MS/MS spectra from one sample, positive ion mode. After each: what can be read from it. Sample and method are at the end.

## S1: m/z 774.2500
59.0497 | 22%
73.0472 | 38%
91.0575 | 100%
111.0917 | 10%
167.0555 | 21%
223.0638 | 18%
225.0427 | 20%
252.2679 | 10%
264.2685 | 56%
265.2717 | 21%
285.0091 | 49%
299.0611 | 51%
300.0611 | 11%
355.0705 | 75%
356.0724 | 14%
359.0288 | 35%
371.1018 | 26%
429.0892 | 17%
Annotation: Reads as siloxane background ion. (p = 0.95). RT 7.3 min.

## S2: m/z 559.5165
57.0705 | 4% (C4H9+)
71.0861 | 4% (C5H11+)
73.0952 | 3%
85.1013 | 5% (C6H13+)
90.9769 | 4%
100.9856 | 3%
150.9114 | 3%
158.9656 | 4%
190.8024 | 3%
219.0629 | 4%
255.2321 | 66% (C16H31O2+)
273.1418 | 4%
283.2640 | 3% (C18H35O2+)
378.8398 | 3%
409.4508 | 3% (C27H57N2+)
559.5177 | 100% (precursor)
Annotation: Tentatively N-[2-(hexadecanoylamino)ethyl]hexadecanamide, CCCCCCCCCCCCCCCC(=O)NCCNC(=O)CCCCCCCCCCCCCCC or a related isomer (C34H68N2O2, [M+Na]+). Likely class: Fatty Acyls. Another ion of the same compound would help confirm this. (p = 0.62). RT 7.3 min.

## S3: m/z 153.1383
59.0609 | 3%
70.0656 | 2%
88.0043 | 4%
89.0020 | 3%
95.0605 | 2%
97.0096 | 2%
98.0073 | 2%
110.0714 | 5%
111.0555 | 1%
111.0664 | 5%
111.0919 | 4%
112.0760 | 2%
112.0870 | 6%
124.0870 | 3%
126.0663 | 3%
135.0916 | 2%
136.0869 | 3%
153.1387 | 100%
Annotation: Tentative composition C9H17N2+. This scan alone may not settle the call. RT 7.4 min.

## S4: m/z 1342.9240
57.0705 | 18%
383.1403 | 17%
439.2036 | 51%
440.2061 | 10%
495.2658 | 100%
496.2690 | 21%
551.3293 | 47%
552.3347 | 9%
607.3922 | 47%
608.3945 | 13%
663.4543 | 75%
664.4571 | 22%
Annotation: Tentative composition C84H130NO8P2+. Another ion of the same compound would help confirm this. RT 7.2 min.

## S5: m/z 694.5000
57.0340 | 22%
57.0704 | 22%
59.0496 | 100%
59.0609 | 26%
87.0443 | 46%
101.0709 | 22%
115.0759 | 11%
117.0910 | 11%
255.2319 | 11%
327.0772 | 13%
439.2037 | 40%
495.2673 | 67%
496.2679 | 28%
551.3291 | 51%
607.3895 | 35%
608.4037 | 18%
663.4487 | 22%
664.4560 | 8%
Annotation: By mass alone: 117.0910 C6H13O2+, 115.0759 C6H11O2+, 101.0709 C4H9N2O+, 87.0443 C4H7O2+, 59.0609 C2H7N2+, 59.0496 C3H7O+, 57.0704 C4H9+, 57.0340 C3H5O+. RT 7.2 min.

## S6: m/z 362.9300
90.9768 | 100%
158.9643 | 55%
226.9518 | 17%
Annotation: Reads as salt cluster ion (C2H9O10SNa6+). (p = 0.97). RT 7.4 min.

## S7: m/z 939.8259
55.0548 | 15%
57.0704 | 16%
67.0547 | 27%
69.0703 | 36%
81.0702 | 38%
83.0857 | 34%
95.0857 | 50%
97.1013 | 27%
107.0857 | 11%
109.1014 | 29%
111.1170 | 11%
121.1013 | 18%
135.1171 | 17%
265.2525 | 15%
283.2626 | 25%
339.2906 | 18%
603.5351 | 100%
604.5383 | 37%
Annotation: By mass alone: 135.1171 C10H15+, 121.1013 C9H13+, 111.1170 C8H15+, 109.1014 C8H13+, 107.0857 C8H11+, 97.1013 C7H13+, 95.0857 C7H11+, 83.0857 C6H11+, 81.0702 C6H9+, 69.0703 C5H9+, 67.0547 C5H7+, 57.0704 C4H9+, 55.0548 C4H7+. RT 7.4 min.

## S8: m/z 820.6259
57.0340 | 32% (C3H5O+)
59.0496 | 100% (C3H7O+)
63.9725 | 6%
71.0861 | 9% (C5H11+)
87.0442 | 15% (C4H7O2+)
101.0710 | 16%
101.1097 | 7%
115.0752 | 8% (C6H11O2+)
117.0912 | 34% (C6H13O2+)
418.3391 | 8%
472.3836 | 8%
538.6956 | 8%
724.1515 | 8%
820.6273 | 29% (precursor)
Annotation: A weak lead: HexCer 40:2;O3, C46H87NO9, [M+Na]+. Another ion of the same compound would help confirm this. (p = 0.55). RT 7.4 min.

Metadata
Source: Homo sapiens
Acquired on: Q Exactive
Extract: ethanol-water (9:1)
Material: feces
Time: day 6
Method: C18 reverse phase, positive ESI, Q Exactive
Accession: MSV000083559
